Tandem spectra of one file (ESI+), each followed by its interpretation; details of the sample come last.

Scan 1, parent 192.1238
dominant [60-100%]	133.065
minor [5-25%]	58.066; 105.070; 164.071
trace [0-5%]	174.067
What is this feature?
Tentative composition C8H18NO4+. This spectrum alone may not be enough to confirm it. Retention time: 6.9 min.

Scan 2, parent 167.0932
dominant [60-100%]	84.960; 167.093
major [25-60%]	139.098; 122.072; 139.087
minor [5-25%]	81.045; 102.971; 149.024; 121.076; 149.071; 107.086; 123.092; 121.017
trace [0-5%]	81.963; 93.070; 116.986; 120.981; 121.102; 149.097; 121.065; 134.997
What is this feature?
Tentative composition C7H11N4O+. Retention time: 6.9 min.

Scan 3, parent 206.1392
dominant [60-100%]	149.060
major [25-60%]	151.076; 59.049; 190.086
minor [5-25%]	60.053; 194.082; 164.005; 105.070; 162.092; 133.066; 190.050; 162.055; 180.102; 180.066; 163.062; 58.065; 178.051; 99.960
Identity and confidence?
Tentative composition C9H20NO4+. This spectrum alone may not be enough to confirm it. Some main peaks are unassigned, so the spectrum may be mixed. Retention time: 7.0 min.

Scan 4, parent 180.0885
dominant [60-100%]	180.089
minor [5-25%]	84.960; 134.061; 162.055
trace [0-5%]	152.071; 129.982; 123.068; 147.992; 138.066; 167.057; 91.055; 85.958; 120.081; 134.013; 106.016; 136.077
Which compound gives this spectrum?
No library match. Formula: undetermined. Fragments with one fitting formula: 152.071 C8H10NO2+, 138.066 C6H8N3O+, 120.081 C8H10N+. Possible markers: 120.081 (phenylalanine immonium). Retention time: 7.0 min.

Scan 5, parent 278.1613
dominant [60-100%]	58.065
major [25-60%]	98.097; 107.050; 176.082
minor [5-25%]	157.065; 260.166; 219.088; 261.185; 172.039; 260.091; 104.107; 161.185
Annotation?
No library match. Candidate ion formulas, none certain: C12H24NO6+ (54% of fragment height). Precursor loses C3H9N to 219.088, C6H12O6 to 98.097. Fragments with one fitting formula: 104.107 C5H14NO+, 98.097 C6H12N+, 58.065 C3H8N+. Retention time: 7.0 min.

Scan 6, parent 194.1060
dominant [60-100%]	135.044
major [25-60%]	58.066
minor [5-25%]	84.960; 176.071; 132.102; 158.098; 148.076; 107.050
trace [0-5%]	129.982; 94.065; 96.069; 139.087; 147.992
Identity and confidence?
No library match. Formula: undetermined. Fragments with one fitting formula: 58.066 C3H8N+. Retention time: 7.0 min.

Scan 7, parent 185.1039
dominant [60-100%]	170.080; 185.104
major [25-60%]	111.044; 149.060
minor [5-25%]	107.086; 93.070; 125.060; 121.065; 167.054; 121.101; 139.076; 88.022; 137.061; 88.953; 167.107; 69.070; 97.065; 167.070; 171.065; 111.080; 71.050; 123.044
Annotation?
Ion C7H13N4O2+, likely [M+H]+ of C7H12N4O2; structure open. Retention time: 7.0 min.

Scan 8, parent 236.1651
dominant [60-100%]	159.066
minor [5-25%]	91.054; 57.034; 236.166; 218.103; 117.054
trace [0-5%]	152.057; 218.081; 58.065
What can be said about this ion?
Ion formula C14H22NO2+; adduct and structure open. A better scan would help confirm this. Retention time: 7.0 min.

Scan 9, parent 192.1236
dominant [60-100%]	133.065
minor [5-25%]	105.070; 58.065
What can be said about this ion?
Tentative composition C8H18NO4+. This spectrum alone may not be enough to confirm it. Retention time: 7.0 min.

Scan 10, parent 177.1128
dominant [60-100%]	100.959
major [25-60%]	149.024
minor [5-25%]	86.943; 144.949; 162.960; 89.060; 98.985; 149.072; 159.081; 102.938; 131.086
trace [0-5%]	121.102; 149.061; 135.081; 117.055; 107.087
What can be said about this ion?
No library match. Formula: undetermined. Fragments with one fitting formula: 89.060 C4H9O2+. Retention time: 7.0 min.

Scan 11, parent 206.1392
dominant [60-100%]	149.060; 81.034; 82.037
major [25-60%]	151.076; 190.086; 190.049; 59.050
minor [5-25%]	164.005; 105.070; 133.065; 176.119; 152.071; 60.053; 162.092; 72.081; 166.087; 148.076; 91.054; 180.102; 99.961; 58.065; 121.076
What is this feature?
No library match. Formula: undetermined. Fragments with one fitting formula: 121.076 C7H9N2+, 72.081 C4H10N+, 59.050 C3H7O+, 58.065 C3H8N+. Retention time: 7.0 min.

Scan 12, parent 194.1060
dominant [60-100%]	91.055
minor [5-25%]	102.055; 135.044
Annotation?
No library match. Formula: undetermined. Retention time: 7.0 min.

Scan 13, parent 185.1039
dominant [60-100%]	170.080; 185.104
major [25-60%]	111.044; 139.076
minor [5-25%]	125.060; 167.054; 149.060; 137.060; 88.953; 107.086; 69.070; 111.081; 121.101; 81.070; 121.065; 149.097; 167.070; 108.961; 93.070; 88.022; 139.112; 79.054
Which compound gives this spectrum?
Ion C7H13N4O2+, likely [M+H]+ of C7H12N4O2; structure open. Retention time: 7.1 min.

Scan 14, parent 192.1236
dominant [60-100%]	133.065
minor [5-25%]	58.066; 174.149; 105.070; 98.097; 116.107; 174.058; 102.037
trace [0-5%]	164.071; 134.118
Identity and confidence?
Tentative composition C8H18NO4+. This spectrum alone may not be enough to confirm it. Retention time: 7.1 min.

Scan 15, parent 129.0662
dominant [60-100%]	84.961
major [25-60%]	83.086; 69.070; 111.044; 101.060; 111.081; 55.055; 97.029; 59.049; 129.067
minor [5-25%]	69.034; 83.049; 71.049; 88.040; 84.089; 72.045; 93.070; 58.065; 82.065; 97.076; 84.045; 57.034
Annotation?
Ion formula C5H9N2O2+; adduct and structure open. Retention time: 7.1 min.

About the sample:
Acquired on: Q Exactive
Preparation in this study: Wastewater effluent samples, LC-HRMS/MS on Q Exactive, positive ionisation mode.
Sample metadata: method: positive mode LC-MS/MS Q Exactive; material: wastewater effluent
Data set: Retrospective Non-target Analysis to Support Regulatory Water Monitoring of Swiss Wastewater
